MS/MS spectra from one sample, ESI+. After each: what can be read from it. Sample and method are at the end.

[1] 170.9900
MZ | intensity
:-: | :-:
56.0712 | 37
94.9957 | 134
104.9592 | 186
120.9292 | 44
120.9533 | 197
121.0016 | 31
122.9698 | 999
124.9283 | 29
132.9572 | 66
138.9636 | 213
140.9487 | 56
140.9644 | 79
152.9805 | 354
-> Likely inorganic or metal-containing ion. Retention time: 23.0 min.

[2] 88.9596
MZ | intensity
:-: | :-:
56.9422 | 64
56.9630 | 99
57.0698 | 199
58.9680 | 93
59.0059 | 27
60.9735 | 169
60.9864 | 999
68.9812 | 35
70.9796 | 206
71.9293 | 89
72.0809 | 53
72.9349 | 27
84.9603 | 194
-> Likely inorganic or metal-containing ion. Retention time: 23.0 min.

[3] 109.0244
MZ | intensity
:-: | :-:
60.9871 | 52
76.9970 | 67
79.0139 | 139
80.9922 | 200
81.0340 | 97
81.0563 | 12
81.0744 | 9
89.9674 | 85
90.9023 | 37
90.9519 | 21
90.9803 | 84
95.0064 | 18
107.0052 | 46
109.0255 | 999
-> Precursor loses C2H4 to 80.9922, CH2O to 79.0139, CH4O to 76.9970. Retention time: 23.0 min.

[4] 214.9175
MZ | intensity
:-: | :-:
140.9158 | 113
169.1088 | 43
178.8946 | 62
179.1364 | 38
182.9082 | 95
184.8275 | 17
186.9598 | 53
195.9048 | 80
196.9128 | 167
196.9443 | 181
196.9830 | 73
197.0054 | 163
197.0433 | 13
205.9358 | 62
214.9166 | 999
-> Likely inorganic or metal-containing ion. A better scan would help confirm this. Retention time: 23.0 min.

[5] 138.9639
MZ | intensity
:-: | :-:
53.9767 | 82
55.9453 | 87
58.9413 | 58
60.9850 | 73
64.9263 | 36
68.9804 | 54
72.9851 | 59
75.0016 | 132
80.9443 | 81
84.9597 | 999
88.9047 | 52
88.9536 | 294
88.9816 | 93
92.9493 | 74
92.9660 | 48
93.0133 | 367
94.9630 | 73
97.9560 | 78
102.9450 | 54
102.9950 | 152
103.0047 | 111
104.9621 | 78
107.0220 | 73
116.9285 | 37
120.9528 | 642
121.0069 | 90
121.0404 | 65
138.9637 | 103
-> Likely inorganic or metal-containing ion. Retention time: 23.1 min.

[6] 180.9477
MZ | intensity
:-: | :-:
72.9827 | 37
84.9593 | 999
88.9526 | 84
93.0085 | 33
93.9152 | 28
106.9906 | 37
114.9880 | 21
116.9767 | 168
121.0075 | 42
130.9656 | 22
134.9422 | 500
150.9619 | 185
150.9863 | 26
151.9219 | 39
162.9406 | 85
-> Likely inorganic or metal-containing ion. Retention time: 23.1 min.

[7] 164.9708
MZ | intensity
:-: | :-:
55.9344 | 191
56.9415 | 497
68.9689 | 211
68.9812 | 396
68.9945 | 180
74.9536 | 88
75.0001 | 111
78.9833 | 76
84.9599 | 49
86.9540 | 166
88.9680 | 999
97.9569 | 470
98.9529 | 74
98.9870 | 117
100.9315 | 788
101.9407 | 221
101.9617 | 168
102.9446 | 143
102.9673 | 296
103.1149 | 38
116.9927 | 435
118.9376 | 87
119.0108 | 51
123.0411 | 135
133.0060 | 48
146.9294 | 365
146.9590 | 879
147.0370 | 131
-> Likely inorganic or metal-containing ion. Retention time: 23.1 min.

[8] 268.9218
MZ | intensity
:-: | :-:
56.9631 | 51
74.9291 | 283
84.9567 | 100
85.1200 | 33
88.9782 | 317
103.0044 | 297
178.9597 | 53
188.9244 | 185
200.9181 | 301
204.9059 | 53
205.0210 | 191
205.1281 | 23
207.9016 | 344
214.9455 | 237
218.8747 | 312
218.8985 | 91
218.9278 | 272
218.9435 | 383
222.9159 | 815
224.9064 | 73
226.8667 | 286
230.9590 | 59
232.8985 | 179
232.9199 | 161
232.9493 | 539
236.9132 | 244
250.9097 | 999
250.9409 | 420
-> Precursor loses H2O to 250.9097, 2 H2O to 232.8985, CH2O2 to 222.9159. Retention time: 23.1 min.

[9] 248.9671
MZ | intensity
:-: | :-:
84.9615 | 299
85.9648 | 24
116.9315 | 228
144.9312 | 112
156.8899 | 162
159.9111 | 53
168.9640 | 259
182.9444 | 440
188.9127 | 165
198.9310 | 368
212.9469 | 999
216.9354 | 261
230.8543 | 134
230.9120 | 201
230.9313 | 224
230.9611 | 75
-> Likely inorganic or metal-containing ion. A better scan would help confirm this. Retention time: 23.1 min.

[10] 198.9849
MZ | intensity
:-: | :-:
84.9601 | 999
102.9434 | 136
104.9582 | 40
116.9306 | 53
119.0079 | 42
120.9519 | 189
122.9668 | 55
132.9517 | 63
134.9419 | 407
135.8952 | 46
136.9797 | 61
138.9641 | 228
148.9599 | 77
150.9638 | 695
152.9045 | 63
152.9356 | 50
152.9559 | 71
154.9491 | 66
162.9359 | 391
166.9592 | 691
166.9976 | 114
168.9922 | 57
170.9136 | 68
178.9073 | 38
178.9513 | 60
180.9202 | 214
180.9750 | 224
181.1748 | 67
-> Likely inorganic or metal-containing ion. Retention time: 23.1 min.

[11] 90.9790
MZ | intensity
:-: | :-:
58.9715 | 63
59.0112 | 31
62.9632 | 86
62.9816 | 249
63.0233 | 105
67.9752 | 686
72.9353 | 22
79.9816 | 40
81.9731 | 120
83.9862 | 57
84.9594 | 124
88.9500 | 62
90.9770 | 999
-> Likely inorganic or metal-containing ion. Retention time: 23.2 min.

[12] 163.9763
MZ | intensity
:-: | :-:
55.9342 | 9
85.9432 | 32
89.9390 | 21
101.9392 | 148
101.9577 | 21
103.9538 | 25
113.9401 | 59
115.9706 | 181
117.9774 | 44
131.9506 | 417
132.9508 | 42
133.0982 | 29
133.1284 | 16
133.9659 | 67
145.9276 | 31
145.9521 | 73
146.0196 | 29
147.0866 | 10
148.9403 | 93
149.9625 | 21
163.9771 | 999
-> Likely inorganic or metal-containing ion. Retention time: 23.2 min.

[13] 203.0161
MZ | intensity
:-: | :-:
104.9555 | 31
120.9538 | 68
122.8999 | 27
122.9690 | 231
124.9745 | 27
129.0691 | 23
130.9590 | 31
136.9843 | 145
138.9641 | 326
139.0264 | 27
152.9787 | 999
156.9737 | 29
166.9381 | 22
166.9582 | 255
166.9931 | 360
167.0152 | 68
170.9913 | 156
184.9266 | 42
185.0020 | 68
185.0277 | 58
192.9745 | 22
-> Likely inorganic or metal-containing ion. Retention time: 23.2 min.

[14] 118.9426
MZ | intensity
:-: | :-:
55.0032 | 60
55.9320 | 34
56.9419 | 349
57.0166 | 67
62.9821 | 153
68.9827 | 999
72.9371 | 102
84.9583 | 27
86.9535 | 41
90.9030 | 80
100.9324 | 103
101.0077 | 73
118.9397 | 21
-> Likely inorganic or metal-containing ion. Retention time: 23.2 min.

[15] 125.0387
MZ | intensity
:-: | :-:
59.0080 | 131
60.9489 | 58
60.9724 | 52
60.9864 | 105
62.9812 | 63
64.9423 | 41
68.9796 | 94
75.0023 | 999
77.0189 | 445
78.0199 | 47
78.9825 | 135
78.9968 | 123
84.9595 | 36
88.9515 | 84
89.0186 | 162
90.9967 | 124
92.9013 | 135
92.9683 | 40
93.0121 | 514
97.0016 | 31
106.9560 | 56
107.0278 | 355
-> Reads as aluminium adduct ion (AlC2H10O4+). Retention time: 23.3 min.

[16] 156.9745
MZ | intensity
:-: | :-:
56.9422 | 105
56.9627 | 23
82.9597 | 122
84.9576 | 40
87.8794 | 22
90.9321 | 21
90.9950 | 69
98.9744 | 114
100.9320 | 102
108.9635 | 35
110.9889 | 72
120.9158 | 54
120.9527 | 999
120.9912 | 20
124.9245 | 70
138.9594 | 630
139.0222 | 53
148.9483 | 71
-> Likely inorganic or metal-containing ion. A better scan would help confirm this. Retention time: 23.3 min.

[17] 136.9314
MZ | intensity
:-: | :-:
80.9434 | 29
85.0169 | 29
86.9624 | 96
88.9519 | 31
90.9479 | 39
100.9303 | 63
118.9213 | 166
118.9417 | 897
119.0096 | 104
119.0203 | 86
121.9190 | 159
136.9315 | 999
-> Likely inorganic or metal-containing ion. Retention time: 23.3 min.

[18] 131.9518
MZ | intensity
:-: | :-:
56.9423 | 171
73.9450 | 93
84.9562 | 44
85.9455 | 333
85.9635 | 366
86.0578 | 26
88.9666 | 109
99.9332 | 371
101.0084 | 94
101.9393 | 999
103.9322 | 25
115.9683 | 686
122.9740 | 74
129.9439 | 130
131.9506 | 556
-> Likely inorganic or metal-containing ion. Retention time: 23.3 min.

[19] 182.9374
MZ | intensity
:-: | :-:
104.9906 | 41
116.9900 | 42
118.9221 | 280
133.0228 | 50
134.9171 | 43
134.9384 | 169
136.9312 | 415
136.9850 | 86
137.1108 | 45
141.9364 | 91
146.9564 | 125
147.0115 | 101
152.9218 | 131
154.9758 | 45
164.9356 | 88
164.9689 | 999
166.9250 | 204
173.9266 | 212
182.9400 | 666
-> Likely inorganic or metal-containing ion. A better scan would help confirm this. Retention time: 23.3 min.

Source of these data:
MS platform: 6545 Q-TOF LC/MS
Run type: blank
Title: Untargeted metabolomics of mice BALF (treatment of ARDS with EVs) (POS mode 1E4 1E3)
Tags: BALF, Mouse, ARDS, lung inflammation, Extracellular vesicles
